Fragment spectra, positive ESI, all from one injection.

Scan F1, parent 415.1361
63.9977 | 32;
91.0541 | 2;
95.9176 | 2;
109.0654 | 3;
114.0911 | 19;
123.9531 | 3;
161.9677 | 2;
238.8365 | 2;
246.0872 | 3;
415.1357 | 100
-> Small ions: 109.0654 C7H9O+, 91.0541 C7H7+. No confident formula. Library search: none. It comes off at 3.1 min.

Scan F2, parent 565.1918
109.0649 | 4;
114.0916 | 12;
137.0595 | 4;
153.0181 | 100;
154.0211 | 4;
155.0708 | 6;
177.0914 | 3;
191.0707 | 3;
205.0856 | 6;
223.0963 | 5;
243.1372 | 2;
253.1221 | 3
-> Small ions: 155.0708 C8H11O3+, 114.0916 C6H12NO+. No confident formula. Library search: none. It comes off at 3.0 min.

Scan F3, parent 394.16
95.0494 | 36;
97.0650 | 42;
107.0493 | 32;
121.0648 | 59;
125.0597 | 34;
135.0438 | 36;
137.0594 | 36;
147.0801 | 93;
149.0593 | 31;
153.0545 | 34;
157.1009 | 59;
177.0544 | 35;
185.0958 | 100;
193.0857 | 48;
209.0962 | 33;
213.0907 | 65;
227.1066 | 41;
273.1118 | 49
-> Small ions: 157.1009 C12H13+, 125.0597 C7H9O2+, 121.0648 C8H9O+, 107.0493 C7H7O+, 97.0650 C6H9O+, 95.0494 C6H7O+. No confident formula. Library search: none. It comes off at 3.0 min.

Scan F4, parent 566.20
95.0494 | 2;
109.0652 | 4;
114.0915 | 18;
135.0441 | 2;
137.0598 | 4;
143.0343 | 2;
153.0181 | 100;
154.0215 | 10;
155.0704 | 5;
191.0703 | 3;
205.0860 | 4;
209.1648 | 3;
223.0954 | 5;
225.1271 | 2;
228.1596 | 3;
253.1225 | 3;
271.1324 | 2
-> Small ions: 155.0704 C8H11O3+, 114.0915 C6H12NO+. No confident formula. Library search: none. It comes off at 3.0 min.

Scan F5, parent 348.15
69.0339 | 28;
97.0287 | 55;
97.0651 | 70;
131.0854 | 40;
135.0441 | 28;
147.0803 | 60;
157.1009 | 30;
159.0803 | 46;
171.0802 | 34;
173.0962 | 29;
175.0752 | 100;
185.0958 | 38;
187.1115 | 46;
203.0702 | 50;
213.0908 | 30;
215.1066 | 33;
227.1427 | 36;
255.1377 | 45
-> Small ions: 157.1009 C12H13+, 131.0854 C10H11+, 97.0651 C6H9O+, 97.0287 C5H5O2+, 69.0339 C4H5O+. No confident formula. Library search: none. It comes off at 3.0 min.

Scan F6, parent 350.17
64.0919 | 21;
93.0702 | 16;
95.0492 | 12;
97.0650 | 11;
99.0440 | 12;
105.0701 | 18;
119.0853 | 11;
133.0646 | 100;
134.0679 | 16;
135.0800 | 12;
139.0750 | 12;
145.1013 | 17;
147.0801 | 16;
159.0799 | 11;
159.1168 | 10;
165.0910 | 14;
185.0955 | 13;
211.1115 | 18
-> Small ions: 159.1168 C12H15+, 145.1013 C11H13+, 119.0853 C9H11+, 105.0701 C8H9+, 99.0440 C5H7O2+, 97.0650 C6H9O+, 95.0492 C6H7O+, 93.0702 C7H9+. No confident formula. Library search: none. It comes off at 3.1 min.

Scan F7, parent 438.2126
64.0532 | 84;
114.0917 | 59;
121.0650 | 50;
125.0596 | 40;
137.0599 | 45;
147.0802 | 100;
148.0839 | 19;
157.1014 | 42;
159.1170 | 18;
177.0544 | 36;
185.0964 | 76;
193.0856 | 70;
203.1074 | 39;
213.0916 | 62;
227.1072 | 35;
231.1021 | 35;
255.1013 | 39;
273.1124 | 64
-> Small ions: 159.1170 C12H15+, 157.1014 C12H13+, 125.0596 C7H9O2+, 121.0650 C8H9O+, 114.0917 C6H12NO+. No confident formula. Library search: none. It comes off at 3.0 min.

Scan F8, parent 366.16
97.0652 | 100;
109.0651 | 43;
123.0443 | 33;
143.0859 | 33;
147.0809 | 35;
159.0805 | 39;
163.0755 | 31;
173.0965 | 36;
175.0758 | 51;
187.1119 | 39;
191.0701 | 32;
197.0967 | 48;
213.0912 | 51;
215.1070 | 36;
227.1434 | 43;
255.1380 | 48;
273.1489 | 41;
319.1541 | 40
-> Small ions: 143.0859 C11H11+, 123.0443 C7H7O2+, 109.0651 C7H9O+, 97.0652 C6H9O+. No confident formula. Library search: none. It comes off at 3.0 min.

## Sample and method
Species: Euphorbiaceae
Mass spectrometer: Q-Exactive Plus
Preparation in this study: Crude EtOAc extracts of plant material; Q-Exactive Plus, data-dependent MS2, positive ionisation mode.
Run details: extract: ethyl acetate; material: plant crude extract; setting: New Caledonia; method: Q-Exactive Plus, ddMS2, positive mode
Study: New Caledonian Euphorbiaceae part1
Tags: euphorbiaceae, new-caledonia
Repository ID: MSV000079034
